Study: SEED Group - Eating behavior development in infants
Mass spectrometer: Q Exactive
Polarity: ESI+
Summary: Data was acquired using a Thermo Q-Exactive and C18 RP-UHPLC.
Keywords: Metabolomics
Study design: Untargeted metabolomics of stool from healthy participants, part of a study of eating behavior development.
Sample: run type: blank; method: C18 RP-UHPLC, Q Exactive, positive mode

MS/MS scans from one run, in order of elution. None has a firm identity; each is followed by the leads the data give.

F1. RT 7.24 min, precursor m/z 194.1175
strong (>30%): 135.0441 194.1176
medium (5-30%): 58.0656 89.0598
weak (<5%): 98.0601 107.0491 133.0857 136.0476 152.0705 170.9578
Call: [M]+ of C11H16NO2; best candidate, uncertain: (4-carboxyphenyl)methyl-trimethylazanium, C[N+](C)(C)Cc1ccc(C(=O)O)cc1. (p = 0.56).
Candidates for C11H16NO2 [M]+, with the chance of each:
  (4-carboxyphenyl)methyl-trimethylazanium, C[N+](C)(C)Cc1ccc(C(=O)O)cc1, p=56%
  (3-carboxyphenyl)methyl-trimethylazanium, C[N+](C)(C)Cc1cccc(C(=O)O)c1, p=6%
  not listed, p=38%
Assigned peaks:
  58.0656 C3H8N+
  98.0601 C5H8NO+ (loss of C6H8O)
  107.0491 C7H7O+ (loss of C4H9NO)
  135.0441 C8H7O2+ (loss of C3H9N)
  194.1176 C11H16NO2+ precursor

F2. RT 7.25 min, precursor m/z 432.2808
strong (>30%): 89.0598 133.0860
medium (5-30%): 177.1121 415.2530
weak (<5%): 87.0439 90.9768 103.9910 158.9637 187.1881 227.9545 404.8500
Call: [M+NH4]+ of C18H38O10, probably Nonaethylene glycol, OCCOCCOCCOCCOCCOCCOCCOCCOCCO. (p = 0.87).
Candidates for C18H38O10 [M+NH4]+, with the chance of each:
  Nonaethylene glycol, OCCOCCOCCOCCOCCOCCOCCOCCOCCO, p=87%
  not listed, p=13%
Assigned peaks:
  87.0439 C4H7O2+
  89.0598 C4H9O2+ (*CCOCCO)
  133.0860 C6H13O3+ (*CCOCCOCCO)
  177.1121 C8H17O4+ (*CCOCCOCCOCCO)
  415.2530 C18H39O10+ (loss of NH3)

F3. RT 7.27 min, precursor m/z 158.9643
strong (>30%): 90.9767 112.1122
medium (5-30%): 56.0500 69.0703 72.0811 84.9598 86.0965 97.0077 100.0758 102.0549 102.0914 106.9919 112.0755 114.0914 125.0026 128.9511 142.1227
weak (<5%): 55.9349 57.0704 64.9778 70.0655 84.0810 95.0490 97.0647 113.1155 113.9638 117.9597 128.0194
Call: Unknown.

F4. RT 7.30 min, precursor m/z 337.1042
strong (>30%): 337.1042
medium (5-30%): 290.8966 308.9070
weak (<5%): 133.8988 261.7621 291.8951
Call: Ion formula C18H18NaO5+; adduct and structure open. This ion alone may not settle the call.

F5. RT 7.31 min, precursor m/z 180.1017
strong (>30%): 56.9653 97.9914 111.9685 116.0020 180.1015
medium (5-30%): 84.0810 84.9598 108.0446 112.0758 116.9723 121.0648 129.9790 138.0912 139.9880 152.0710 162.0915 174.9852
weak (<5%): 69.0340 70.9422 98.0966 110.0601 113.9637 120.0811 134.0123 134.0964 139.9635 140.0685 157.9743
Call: Ion C10H14NO2+, likely [M+H]+ of C10H13NO2; structure open. Some main peaks are unassigned, so the spectrum may be mixed.

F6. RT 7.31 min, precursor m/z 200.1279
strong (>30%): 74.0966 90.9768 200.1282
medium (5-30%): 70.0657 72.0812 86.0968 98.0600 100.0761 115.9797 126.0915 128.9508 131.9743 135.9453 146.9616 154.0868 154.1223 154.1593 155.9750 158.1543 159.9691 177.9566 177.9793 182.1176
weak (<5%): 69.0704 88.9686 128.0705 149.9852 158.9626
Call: Ion formula C10H18NO3+; adduct and structure open.

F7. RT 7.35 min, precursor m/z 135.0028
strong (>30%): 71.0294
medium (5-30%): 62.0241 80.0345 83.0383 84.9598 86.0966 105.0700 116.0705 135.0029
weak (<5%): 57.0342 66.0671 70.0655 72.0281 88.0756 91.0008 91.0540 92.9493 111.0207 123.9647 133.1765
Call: No confident match or formula.

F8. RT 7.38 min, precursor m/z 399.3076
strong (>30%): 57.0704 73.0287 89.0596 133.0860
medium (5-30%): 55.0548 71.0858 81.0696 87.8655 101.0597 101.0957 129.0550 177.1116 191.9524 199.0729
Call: Tentative formulas, best first: C21H44NaO5+, score 0.15. Low-mass fragments fit 133.0860 C6H13O3+, 129.0550 C6H9O3+, 101.0597 C5H9O2+, 89.0596 C4H9O2+, 81.0696 C6H9+, 73.0287 C3H5O2+, 71.0858 C5H11+, 57.0704 C4H9+, 55.0548 C4H7+. Often a marker: 133.0860 (polyethylene glycol unit), 89.0596 (polyethylene glycol unit); isomers are possible.

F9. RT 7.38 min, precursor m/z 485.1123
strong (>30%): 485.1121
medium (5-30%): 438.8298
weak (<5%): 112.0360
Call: Ion formula probably C23H21F3N2NaO3S+. This ion alone may not settle the call.

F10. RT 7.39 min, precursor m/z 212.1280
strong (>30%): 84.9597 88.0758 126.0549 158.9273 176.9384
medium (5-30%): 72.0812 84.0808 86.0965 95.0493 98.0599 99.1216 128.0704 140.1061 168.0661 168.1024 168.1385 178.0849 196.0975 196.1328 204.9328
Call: Ion formula probably C11H18NO3+. (p = 0.87).
Assigned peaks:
  72.0812 C4H10N+
  84.0808 C5H10N+
  86.0965 C5H12N+
  88.0758 C4H10NO+
  95.0493 C6H7O+
  98.0599 C5H8NO+
  126.0549 C6H8NO2+ (loss of C5H10O)
  128.0704 C6H10NO2+ (loss of C5H8O)
  140.1061 C8H14NO+ (loss of C3H4O2)
  168.0661 C8H10NO3+ (loss of C3H8)
  168.1024 C9H14NO2+ (loss of C2H4O)
  168.1385 C10H18NO+ (loss of CO2)
  196.0975 C10H14NO3+ (loss of CH4)

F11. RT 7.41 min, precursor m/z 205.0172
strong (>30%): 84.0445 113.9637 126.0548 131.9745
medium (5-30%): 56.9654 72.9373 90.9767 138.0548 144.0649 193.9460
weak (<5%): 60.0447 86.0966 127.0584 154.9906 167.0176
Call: Not annotated.

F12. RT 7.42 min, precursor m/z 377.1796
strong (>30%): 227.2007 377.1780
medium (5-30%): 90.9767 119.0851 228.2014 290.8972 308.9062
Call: Ion formula probably C15H30NaO9+. This ion alone may not settle the call.

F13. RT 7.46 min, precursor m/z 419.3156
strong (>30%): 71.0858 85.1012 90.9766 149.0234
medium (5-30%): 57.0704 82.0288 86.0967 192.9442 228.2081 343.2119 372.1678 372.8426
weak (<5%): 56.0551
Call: Tentative formulas, best first: C26H43O4+, score 0.66. If right, neutral C26H42O4, [M+H]+. Under C26H43O4+: assigned ions: 149.0234 C8H5O3+, 85.1012 C6H13+, 71.0858 C5H11+, 57.0704 C4H9+.

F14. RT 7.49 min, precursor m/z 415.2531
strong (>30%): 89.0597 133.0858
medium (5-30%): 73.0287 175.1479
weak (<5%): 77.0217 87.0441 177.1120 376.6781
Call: [M+H]+ of C18H38O10; best candidate, uncertain: Nonaethylene glycol, OCCOCCOCCOCCOCCOCCOCCOCCOCCO. (p = 0.54).
Candidates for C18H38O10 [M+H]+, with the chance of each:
  Nonaethylene glycol, OCCOCCOCCOCCOCCOCCOCCOCCOCCO, p=54%
  not listed, p=46%
Assigned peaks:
  73.0287 C3H5O2+
  87.0441 C4H7O2+
  89.0597 C4H9O2+
  133.0858 C6H13O3+
  175.1479 C13H19+

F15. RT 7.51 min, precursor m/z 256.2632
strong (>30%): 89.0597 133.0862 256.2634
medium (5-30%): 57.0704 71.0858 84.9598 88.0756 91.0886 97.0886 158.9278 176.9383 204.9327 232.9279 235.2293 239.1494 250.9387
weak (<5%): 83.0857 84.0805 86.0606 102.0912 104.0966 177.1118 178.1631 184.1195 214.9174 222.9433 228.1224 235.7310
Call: Ion formula C16H34NO+; adduct and structure open. A better scan would help confirm this. Some main peaks are unassigned, so the spectrum may be mixed.

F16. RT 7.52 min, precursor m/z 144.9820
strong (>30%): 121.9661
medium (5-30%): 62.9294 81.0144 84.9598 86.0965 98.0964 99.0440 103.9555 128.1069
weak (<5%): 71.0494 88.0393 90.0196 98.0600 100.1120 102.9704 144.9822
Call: Likely inorganic or metal-containing ion. (p = 0.80)

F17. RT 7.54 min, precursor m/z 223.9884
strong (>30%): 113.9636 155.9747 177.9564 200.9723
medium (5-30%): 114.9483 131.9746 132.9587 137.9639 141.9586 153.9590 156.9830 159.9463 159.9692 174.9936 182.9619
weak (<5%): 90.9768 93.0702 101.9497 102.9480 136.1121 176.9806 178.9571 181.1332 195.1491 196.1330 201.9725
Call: Likely inorganic or metal-containing ion. (p = 0.80)

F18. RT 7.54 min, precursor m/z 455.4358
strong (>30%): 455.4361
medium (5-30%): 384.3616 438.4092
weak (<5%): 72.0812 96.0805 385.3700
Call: Ion C31H55N2+, likely [M+H]+ of C31H54N2; structure open. A better scan would help confirm this. (p = 0.73).
Candidates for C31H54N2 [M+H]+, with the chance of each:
  CC(C)CCCC(C)C1CCC2C3CCC4=CC(=NCCCCN)CCC4(C)C3CCC12C (in silico), p=14%
  not listed, p=86%
Assigned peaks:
  72.0812 C4H10N+
  96.0805 C6H10N+
  384.3616 C27H46N+ (loss of C4H9N)
  385.3700 C27H47N+•
  438.4092 C31H52N+ (loss of NH3)
  455.4361 C31H55N2+ precursor

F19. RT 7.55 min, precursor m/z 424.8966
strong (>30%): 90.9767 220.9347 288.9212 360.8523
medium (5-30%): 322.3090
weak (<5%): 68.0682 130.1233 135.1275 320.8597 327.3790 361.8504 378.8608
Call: Likely inorganic or metal-containing ion. (p = 0.80)
